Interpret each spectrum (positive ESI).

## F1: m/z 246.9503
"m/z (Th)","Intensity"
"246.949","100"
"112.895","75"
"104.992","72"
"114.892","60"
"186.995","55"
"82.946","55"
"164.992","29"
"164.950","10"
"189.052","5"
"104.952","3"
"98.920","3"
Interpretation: Reads as inorganic or metal-containing ion. Confidence 0.80. Eluted at 23 s.

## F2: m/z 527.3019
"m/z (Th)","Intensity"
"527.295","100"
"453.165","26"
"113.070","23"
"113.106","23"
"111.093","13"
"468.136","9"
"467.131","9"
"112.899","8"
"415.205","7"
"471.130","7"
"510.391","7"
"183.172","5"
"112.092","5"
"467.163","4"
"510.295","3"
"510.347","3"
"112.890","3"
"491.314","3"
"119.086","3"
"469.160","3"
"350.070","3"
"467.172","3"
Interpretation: Low-mass fragments fit 119.086 C9H11+, 113.106 C6H13N2+. Eluted at 44 s.

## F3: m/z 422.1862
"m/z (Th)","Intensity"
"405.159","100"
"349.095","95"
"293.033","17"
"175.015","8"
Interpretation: Losses from the precursor: NH3 to 405.159. Ranked ion formulas (unconfirmed): C19H33KN3O3S+, score 0.12. Eluted at 56 s.

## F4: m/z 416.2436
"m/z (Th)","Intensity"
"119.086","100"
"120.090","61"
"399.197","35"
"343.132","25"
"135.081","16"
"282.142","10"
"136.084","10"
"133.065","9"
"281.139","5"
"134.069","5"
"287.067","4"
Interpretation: Low-mass fragments fit 135.081 C9H11O+, 119.086 C9H11+. Eluted at 53 s.

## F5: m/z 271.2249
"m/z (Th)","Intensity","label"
"253.217","100","C16H29O2+ loss of H2O"
"271.223","42","precursor"
"217.191","29",""
"81.075","16",""
"67.059","11",""
"235.212","11",""
"119.086","8","C9H11+ loss of C7H20O3"
"229.158","8",""
"135.120","8",""
"55.059","7",""
"116.068","7",""
"254.140","7",""
"136.104","6",""
"207.205","6",""
"57.071","6",""
"113.099","6",""
"109.097","6",""
"95.087","5",""
"137.129","5",""
"235.151","5",""
"95.083","5",""
"109.104","5",""
Interpretation: Tentative composition C16H31O3+. Confidence 0.52. Eluted at 45 s.

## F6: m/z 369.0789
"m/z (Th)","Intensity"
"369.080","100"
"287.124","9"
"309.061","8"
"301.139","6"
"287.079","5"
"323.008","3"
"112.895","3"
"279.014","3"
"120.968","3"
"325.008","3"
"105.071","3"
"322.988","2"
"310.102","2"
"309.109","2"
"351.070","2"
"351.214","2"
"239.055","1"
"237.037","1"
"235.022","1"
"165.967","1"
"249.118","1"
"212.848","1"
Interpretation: Losses from the precursor: H2O to 351.070, C5H8O4 to 237.037. Low-mass fragments fit 105.071 C8H9+. Eluted at 30 s.

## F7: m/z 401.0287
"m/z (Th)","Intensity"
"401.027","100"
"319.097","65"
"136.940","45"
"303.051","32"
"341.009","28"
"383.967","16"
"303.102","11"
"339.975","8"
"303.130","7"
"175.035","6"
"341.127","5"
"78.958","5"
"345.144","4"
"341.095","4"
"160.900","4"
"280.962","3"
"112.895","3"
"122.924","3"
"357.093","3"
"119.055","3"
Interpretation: Losses from the precursor: C2H4O2 to 341.009, H3PO4 to 303.051. Eluted at 30 s.

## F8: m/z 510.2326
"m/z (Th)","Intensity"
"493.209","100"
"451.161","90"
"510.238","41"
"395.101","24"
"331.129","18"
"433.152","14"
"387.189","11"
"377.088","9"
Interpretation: Losses from the precursor: C3H9N to 451.161. Eluted at 51 s.

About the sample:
Species: Mus musculus
Sample: treatment: high-fat diet plus streptozotocin; strain: C57BL/6; time: 16 weeks of age; material: plasma
Project: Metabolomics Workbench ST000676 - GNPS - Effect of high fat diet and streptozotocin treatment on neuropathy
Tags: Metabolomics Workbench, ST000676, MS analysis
